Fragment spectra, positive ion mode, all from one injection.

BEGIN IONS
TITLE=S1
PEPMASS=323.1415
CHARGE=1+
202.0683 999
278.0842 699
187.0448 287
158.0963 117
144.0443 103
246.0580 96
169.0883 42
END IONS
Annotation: Precursor loses C2H7N to 278.0842. By mass alone: 158.0963 C11H12N+. Formula candidates: C16H23N2O3S+ (100% of fragment height). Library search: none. tR 4.7 min.

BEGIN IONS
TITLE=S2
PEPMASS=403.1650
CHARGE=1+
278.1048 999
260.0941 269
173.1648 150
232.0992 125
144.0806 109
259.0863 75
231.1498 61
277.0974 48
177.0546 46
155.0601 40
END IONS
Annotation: Formula candidates: C24H23N2O4+ (100% of fragment height). Top candidate: [M+H]+ of C24H22N2O4. Assuming C24H23N2O4+: main product ions: 277.0974 C17H13N2O2+, 259.0863 C17H11N2O+, 177.0546 C10H9O3+, 155.0601 C10H7N2+, 144.0806 C10H10N+. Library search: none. tR 5.2 min.

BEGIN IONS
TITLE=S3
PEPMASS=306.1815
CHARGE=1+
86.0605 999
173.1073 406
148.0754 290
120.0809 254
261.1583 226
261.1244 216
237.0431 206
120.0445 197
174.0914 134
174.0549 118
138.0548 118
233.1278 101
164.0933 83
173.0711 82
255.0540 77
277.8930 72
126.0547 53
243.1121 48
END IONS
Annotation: Ion formula probably C16H24N3O3+. Estimated probability 0.61. tR 4.5 min.
Peak formulas, by exact mass: m/z 86.0605 C4H8NO+; m/z 120.0445 C7H6NO+ loss of C9H18N2O2; m/z 120.0809 C8H10N+ loss of C8H14N2O3; m/z 126.0547 C6H8NO2+ loss of C10H16N2O; m/z 138.0548 C7H8NO2+ loss of C9H16N2O; m/z 148.0754 C9H10NO+ loss of C7H14N2O2; m/z 173.0711 C10H9N2O+ loss of C6H15NO2; m/z 173.1073 C11H13N2+ loss of C5H11NO3; m/z 174.0549 C10H8NO2+ loss of C6H16N2O; m/z 174.0914 C11H12NO+ loss of C5H12N2O2; m/z 233.1278 C13H17N2O2+ loss of C3H7NO; m/z 243.1121 C14H15N2O2+ loss of C2H9NO; m/z 261.1244 C14H17N2O3+ loss of C2H7N

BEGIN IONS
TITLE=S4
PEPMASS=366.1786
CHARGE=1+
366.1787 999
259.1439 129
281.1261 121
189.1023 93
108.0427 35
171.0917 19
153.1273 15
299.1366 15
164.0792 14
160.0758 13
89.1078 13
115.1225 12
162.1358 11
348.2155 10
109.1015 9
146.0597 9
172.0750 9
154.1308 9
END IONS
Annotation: Likely formula C19H25N3O3 ([M+Na]+, ion C19H25N3NaO3+). Estimated probability 0.72. tR 4.7 min.
Peak formulas, by exact mass: m/z 89.1078 C4H13N2+; m/z 108.0427 C4H7NNaO+; m/z 109.1015 C8H13+; m/z 115.1225 C6H15N2+; m/z 146.0597 C9H8NO+; m/z 153.1273 C10H17O+; m/z 154.1308 C6H17N3Na+; m/z 160.0758 C10H10NO+; m/z 164.0792 C6H11N3NaO+; m/z 171.0917 C11H11N2+ loss of C8H14NNaO3; m/z 172.0750 C11H10NO+ loss of C8H15N2NaO2; m/z 189.1023 C11H13N2O+ loss of C8H12NNaO2; m/z 259.1439 C15H19N2O2+ loss of C4H6NNaO; m/z 281.1261 C15H18N2NaO2+ loss of C4H7NO; m/z 299.1366 C15H20N2NaO3+ loss of C4H5N; m/z 366.1787 precursor

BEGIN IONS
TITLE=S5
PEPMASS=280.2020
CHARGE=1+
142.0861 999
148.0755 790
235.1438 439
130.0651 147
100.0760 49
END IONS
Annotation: Precursor loses C2H7N to 235.1438. Formula candidates: C15H26N3O2+ (97% of fragment height). Top candidate: [M+H]+ of C15H25N3O2. Assuming C15H26N3O2+: peaks explained: 235.1438 C13H19N2O2+, 148.0755 C9H10NO+, 142.0861 C7H12NO2+, 130.0651 C9H8N+, 100.0760 C5H10NO+. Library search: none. tR 4.6 min.

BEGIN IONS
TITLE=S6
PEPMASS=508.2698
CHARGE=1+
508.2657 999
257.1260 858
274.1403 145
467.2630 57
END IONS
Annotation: Ion formula probably C28H39NNaO6+. Another ion of the same compound would help confirm this. Estimated probability 0.77. tR 4.6 min.
Peak formulas, by exact mass: m/z 257.1260 C12H19NO5+•; m/z 274.1403 C14H21NNaO3+; m/z 508.2657 precursor

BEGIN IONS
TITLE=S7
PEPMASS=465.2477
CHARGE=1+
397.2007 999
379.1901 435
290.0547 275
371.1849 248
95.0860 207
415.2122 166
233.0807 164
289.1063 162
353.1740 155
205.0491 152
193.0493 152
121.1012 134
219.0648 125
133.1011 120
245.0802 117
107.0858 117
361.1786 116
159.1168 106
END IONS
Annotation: Likely formula C25H36O8 ([M+H]+, ion C25H37O8+). Estimated probability 0.90. tR 5.1 min.
Peak formulas, by exact mass: m/z 95.0860 C7H11+; m/z 107.0858 C8H11+; m/z 121.1012 C9H13+; m/z 133.1011 C10H13+; m/z 159.1168 C12H15+; m/z 193.0493 C10H9O4+; m/z 205.0491 C11H9O4+; m/z 219.0648 C12H11O4+; m/z 233.0807 C13H13O4+; m/z 245.0802 C14H13O4+; m/z 289.1063 C16H17O5+ loss of C9H20O3; m/z 353.1740 C22H25O4+ loss of C3H12O4; m/z 361.1786 C24H25O3+ loss of CH12O5; m/z 371.1849 C22H27O5+ loss of C3H10O3; m/z 379.1901 C24H27O4+ loss of CH10O4; m/z 397.2007 C24H29O5+ loss of CH8O3; m/z 415.2122 C24H31O6+ loss of CH6O2

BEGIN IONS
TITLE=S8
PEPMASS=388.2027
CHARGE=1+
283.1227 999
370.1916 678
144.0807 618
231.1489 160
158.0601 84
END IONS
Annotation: Precursor loses H2O to 370.1916. Formula candidates: C24H26N3O2+ (88% of fragment height). Top candidate: [M+H]+ of C24H25N3O2. Assuming C24H26N3O2+: assigned ions: 370.1916 C24H24N3O+, 283.1227 C20H15N2+, 231.1489 C14H19N2O+, 158.0601 C10H8NO+, 144.0807 C10H10N+. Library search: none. tR 4.7 min.

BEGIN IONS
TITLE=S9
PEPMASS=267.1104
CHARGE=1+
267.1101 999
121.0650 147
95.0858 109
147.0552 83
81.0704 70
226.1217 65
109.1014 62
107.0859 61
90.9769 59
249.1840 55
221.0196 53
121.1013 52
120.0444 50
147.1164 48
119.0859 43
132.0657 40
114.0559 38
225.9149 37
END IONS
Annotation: Ion formula probably C14H16N2NaO2+. Estimated probability 0.57. tR 4.9 min.
Peak formulas, by exact mass: m/z 81.0704 C6H9+ loss of C8H7N2NaO2; m/z 95.0858 C7H11+ loss of C7H5N2NaO2; m/z 107.0859 C8H11+ loss of C6H5N2NaO2; m/z 109.1014 C8H13+ loss of C6H3N2NaO2; m/z 114.0559 C5H8NO2+ loss of C9H8NNa; m/z 119.0859 C9H11+ loss of C5H5N2NaO2; m/z 120.0444 C7H6NO+ loss of C7H10NNaO; m/z 121.0650 C8H9O+ loss of C6H7N2NaO; m/z 121.1013 C9H13+ loss of C5H3N2NaO2; m/z 147.0552 C8H7N2O+ loss of C6H9NaO; m/z 147.1164 C11H15+ loss of C3HN2NaO2; m/z 267.1101 precursor

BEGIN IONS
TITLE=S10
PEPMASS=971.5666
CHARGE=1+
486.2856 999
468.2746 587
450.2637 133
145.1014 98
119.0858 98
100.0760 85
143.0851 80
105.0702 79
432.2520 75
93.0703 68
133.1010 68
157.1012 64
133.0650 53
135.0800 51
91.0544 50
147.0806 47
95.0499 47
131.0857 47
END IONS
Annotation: The ion at 486.2856 would be the monomer if this is a proton-bound dimer. By mass alone: 157.1012 C12H13+, 145.1014 C11H13+, 143.0851 C11H11+, 133.1010 C10H13+, 119.0858 C9H11+, 105.0702 C8H9+, 100.0760 C5H10NO+, 93.0703 C7H9+. Formula: undetermined. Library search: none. tR 4.5 min.

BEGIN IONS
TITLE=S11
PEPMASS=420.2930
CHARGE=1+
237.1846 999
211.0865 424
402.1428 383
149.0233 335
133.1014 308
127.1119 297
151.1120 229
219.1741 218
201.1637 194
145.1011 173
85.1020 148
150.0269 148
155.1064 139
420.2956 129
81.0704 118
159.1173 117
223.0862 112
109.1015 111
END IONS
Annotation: By mass alone: 159.1173 C12H15+, 145.1011 C11H13+, 133.1014 C10H13+, 109.1015 C8H13+, 85.1020 C6H13+, 81.0704 C6H9+. Formula: undetermined. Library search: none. tR 4.5 min.

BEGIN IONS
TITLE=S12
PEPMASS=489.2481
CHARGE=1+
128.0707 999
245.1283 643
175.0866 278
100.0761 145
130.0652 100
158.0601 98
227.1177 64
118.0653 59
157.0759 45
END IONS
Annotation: The ion at 245.1283 would be the monomer if this is a proton-bound dimer. By mass alone: 130.0652 C9H8N+, 118.0653 C8H8N+, 100.0761 C5H10NO+. Formula: undetermined. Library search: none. tR 4.7 min.

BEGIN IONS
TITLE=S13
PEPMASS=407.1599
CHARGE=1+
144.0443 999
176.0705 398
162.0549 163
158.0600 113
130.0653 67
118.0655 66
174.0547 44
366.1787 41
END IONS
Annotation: Formula candidates: C23H23N2O5+ (95% of fragment height). Top candidate: [M+H]+ of C23H22N2O5. Assuming C23H23N2O5+: fragment formulas: 176.0705 C10H10NO2+, 174.0547 C10H8NO2+, 162.0549 C9H8NO2+, 158.0600 C10H8NO+, 144.0443 C9H6NO+, 130.0653 C9H8N+, 118.0655 C8H8N+. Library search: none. tR 4.6 min.

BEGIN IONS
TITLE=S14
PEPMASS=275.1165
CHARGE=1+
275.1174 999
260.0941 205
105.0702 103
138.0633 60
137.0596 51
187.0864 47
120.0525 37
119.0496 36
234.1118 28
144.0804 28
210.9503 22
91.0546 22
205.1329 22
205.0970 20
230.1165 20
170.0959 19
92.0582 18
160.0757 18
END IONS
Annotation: By mass alone: 170.0959 C12H12N+, 144.0804 C10H10N+, 105.0702 C8H9+, 91.0546 C7H7+. Formula: undetermined. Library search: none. tR 4.8 min.

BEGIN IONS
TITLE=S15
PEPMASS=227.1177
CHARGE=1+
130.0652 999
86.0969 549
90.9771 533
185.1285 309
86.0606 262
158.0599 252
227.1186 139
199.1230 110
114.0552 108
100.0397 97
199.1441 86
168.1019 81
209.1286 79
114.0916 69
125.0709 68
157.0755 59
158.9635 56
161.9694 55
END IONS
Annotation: Ion formula probably C14H15N2O+. Estimated probability 0.76. tR 4.7 min.
Peak formulas, by exact mass: m/z 86.0606 C4H8NO+ loss of C10H7N; m/z 125.0709 C6H9N2O+ loss of C8H6; m/z 130.0652 C9H8N+ loss of C5H7NO; m/z 157.0755 C10H9N2+ loss of C4H6O; m/z 158.0599 C10H8NO+ loss of C4H7N; m/z 199.1230 C13H15N2+ loss of CO; m/z 227.1186 precursor

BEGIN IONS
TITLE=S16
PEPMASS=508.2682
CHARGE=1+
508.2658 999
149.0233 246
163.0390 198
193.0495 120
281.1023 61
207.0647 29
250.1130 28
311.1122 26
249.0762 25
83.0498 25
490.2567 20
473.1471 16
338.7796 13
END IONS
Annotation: Likely formula C28H39NO6 ([M+Na]+, ion C28H39NNaO6+). Another ion of the same compound would help confirm this. Estimated probability 0.73. tR 5.1 min.
Peak formulas, by exact mass: m/z 83.0498 C5H7O+; m/z 149.0233 C8H5O3+; m/z 163.0390 C9H7O3+; m/z 193.0495 C10H9O4+; m/z 207.0647 C11H11O4+; m/z 249.0762 C13H13O5+; m/z 281.1023 C14H17O6+; m/z 311.1122 C16H18NNaO4+•; m/z 490.2567 C28H37NNaO5+ loss of H2O; m/z 508.2658 precursor

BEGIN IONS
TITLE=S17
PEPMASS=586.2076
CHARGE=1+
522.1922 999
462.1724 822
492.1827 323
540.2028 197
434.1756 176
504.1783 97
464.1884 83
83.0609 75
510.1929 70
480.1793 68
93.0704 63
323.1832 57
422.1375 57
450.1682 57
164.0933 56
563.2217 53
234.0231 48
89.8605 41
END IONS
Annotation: Precursor loses CH2O2 to 540.2028, CH2O2 + H2O to 522.1922. By mass alone: 93.0704 C7H9+, 83.0609 C4H7N2+. Formula: undetermined. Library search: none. tR 4.5 min.

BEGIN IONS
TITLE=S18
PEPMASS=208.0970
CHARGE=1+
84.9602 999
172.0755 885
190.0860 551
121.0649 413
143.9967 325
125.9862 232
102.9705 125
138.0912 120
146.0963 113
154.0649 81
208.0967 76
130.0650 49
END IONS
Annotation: Likely formula C11H13NO3 ([M+H]+, ion C11H14NO3+). A better scan would help confirm this. Estimated probability 0.90. tR 5.1 min.
Peak formulas, by exact mass: m/z 121.0649 C8H9O+ loss of C3H5NO2; m/z 130.0650 C9H8N+ loss of C2H6O3; m/z 138.0912 C8H12NO+ loss of C3H2O2; m/z 146.0963 C10H12N+ loss of CH2O3; m/z 154.0649 C11H8N+ loss of 3 H2O; m/z 172.0755 C11H10NO+ loss of 2 H2O; m/z 190.0860 C11H12NO2+ loss of H2O; m/z 208.0967 precursor
Structure candidates for C11H13NO3 [M+H]+, most likely first: 3-[N-(4-methylphenyl)carbamoyl]propanoic acid, Cc1ccc(NC(=O)CCC(=O)O)cc1 0.13; not listed 0.87

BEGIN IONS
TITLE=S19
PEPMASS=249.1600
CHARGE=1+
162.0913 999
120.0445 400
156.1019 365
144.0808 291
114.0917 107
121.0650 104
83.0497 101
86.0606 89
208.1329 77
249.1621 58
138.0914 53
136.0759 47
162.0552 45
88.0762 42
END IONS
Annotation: Likely formula C14H20N2O2 ([M+H]+, ion C14H21N2O2+). Estimated probability 0.70. tR 4.9 min.
Peak formulas, by exact mass: m/z 83.0497 C5H7O+ loss of C9H14N2O; m/z 86.0606 C4H8NO+ loss of C10H13NO; m/z 88.0762 C4H10NO+ loss of C10H11NO; m/z 114.0917 C6H12NO+ loss of C8H9NO; m/z 120.0445 C7H6NO+ loss of C7H15NO; m/z 121.0650 C8H9O+ loss of C6H12N2O; m/z 136.0759 C8H10NO+ loss of C6H11NO; m/z 138.0914 C8H12NO+ loss of C6H9NO; m/z 144.0808 C10H10N+ loss of C4H11NO2; m/z 156.1019 C8H14NO2+ loss of C6H7N; m/z 162.0552 C9H8NO2+ loss of C5H13N; m/z 162.0913 C10H12NO+ loss of C4H9NO; m/z 208.1329 C12H18NO2+ loss of C2H3N; m/z 249.1621 precursor
Structure candidates for C14H20N2O2 [M+H]+, most likely first: 4-morpholin-4-yl-N-phenylbutanamide, O=C(CCCN1CCOCC1)Nc1ccccc1 0.34; not listed 0.66

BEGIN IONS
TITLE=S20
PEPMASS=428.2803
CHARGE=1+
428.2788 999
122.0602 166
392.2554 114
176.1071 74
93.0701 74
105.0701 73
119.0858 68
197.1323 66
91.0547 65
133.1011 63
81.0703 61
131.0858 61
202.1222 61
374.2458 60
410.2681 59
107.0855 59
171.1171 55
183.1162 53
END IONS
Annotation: Ion formula probably C26H38NO4+. Estimated probability 0.59. tR 4.9 min.
Peak formulas, by exact mass: m/z 81.0703 C6H9+; m/z 91.0547 C7H7+; m/z 93.0701 C7H9+; m/z 105.0701 C8H9+; m/z 107.0855 C8H11+; m/z 119.0858 C9H11+; m/z 122.0602 C7H8NO+; m/z 131.0858 C10H11+; m/z 133.1011 C10H13+; m/z 171.1171 C13H15+; m/z 176.1071 C11H14NO+; m/z 183.1162 C14H15+; m/z 197.1323 C15H17+; m/z 202.1222 C13H16NO+; m/z 374.2458 C23H34O4+•; m/z 410.2681 C26H36NO3+ loss of H2O; m/z 428.2788 precursor

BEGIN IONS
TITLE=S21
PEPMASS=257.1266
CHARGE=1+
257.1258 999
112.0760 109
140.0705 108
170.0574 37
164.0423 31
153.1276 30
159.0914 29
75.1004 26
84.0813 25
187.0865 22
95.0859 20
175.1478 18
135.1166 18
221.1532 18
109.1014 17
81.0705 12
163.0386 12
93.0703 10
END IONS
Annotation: By mass alone: 159.0914 C10H11N2+, 135.1166 C10H15+, 112.0760 C6H10NO+, 109.1014 C8H13+, 95.0859 C7H11+, 93.0703 C7H9+, 84.0813 C5H10N+, 81.0705 C6H9+. Often a marker: 159.0914 (tryptophan immonium), 84.0813 (lysine or pipecolate immonium); isomers are possible. Formula: undetermined. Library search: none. tR 4.6 min.

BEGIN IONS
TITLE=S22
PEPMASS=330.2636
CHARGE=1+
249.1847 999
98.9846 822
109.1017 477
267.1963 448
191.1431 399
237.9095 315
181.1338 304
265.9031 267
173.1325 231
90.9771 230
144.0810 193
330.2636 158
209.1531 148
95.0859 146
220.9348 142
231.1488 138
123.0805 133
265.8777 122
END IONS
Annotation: Composition C18H36NO4+; not identified further. Some main peaks are unassigned, so the spectrum may be mixed. tR 5.0 min.

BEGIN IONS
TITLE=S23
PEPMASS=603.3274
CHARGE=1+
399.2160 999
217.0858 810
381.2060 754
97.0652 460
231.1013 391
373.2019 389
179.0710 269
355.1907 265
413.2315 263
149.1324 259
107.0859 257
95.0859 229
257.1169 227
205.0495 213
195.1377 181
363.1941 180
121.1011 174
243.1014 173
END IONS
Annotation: By mass alone: 149.1324 C11H17+, 121.1011 C9H13+, 107.0859 C8H11+, 97.0652 C6H9O+, 95.0859 C7H11+. Formula: undetermined. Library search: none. tR 5.1 min.

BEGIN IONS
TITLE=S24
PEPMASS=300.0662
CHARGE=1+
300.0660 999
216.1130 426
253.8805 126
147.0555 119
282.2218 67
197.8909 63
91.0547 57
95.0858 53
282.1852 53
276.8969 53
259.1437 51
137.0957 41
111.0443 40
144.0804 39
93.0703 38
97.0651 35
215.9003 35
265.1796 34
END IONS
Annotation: By mass alone: 144.0804 C10H10N+, 97.0651 C6H9O+, 95.0858 C7H11+, 93.0703 C7H9+, 91.0547 C7H7+. Formula candidates: C13H16Cl2N3O+ (53% of fragment height). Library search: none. tR 4.9 min.

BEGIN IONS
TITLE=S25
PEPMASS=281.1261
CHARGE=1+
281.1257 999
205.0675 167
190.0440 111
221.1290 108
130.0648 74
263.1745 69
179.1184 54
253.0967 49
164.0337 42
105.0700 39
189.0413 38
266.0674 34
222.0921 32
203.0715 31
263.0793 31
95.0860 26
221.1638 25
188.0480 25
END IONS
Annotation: Composition C15H18N2NaO2+; not identified further. Another ion of the same compound would help confirm this. tR 4.9 min.

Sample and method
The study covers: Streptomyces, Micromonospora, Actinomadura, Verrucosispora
Acquired on: Q Exactive
Study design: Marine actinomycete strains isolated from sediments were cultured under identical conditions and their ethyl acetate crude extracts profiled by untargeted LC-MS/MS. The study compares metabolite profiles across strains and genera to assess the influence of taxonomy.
Run details: medium: medium A1; extract: ethyl acetate; strain: PTE-025; method: Q Exactive, C18, positive mode; time: 7 days; material: bacterial culture crude extract
Data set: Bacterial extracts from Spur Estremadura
